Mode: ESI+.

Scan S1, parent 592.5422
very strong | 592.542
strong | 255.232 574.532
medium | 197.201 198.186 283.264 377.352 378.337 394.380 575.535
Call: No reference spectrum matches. Ranked ion formulas (unconfirmed): C36H70N3O3+ (score 0.21, explains 64%). Losses from the precursor: H2O to 574.532. RT 7.9 min.

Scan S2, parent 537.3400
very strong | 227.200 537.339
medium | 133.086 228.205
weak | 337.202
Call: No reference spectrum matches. Ranked ion formulas (unconfirmed): C28H50NaO8+ (score 0.28, explains 71%). RT 7.3 min.

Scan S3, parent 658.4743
very strong | 227.201 [C14H27O2+]
medium | 133.086 228.204 255.233 [C16H31O2+]
Call: [M+NH4]+ of C32H64O12; probably CCCCCCCCCCCC(=O)OCCOCCOCCOCCOCCOCCOCCOCCOCCOCCO or a near isomer. Likely class: Fatty Acyls. RT 7.5 min.
Chance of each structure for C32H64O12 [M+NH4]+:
  CCCCCCCCCCCC(=O)OCCOCCOCCOCCOCCOCCOCCOCCOCCOCCO: 75%
  something else: 25%

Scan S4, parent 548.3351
very strong | 184.073 [C5H15NO4P+]
medium | 104.108 [C5H14NO+] 185.077 546.355
weak | 125.000 [C2H6O4P+]
Call: Tentative composition C27H51NO8P+. RT 7.0 min.

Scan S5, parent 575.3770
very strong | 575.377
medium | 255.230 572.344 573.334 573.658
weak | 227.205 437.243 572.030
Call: The ion is C28H56NaO10+. This ion alone may not settle the call. RT 7.5 min.

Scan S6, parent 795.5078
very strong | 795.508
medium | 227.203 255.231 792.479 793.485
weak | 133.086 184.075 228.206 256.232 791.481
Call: The ion is C38H76NaO15+. This ion alone may not settle the call. RT 7.5 min.

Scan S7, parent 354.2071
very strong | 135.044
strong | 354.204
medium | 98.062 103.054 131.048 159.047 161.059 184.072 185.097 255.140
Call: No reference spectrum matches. Formula: undetermined. Low-mass fragments fit 103.054 C8H7+. RT 7.3 min.

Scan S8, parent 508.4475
very strong | 508.448 [precursor]
strong | 490.437 [C30H56N3O2+]
medium | 197.201 [C12H25N2+] 198.185 [C12H24NO+] 293.259 [C18H33N2O+] 310.285 312.254 [C18H34NO3+] 377.353 [C24H45N2O+] 394.379 [C24H48N3O+] 491.439
Call: Tentative composition C30H58N3O3+. RT 6.5 min.

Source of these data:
Source given for the study: food metagenome
Acquired on: maXis
Run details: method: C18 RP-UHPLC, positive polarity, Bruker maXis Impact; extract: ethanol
Study: GFOP - Food - Plate5 meat
MassIVE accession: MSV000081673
